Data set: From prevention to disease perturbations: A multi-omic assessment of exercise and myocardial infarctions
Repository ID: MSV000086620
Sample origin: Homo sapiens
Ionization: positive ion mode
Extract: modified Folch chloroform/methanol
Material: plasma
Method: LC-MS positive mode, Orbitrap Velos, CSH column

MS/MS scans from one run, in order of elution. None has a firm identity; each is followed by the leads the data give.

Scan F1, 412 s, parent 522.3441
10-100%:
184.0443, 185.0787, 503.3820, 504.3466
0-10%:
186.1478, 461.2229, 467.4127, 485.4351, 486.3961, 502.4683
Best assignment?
Ion formula probably C26H51NO7P+. The selected precursor is its M+2 isotope peak.

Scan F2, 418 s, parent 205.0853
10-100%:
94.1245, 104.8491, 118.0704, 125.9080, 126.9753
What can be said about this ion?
Ion formula probably C12H13O3+.

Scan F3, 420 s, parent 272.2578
10-100%:
244.2634 [C15H34NO+], 254.2478 [C16H32NO+], 272.2583 [C16H34NO2+ (precursor)]
0-10%:
90.0546 [C3H8NO2+]
What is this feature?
Likely formula C16H33NO2 ([M+H]+, ion C16H34NO2+).
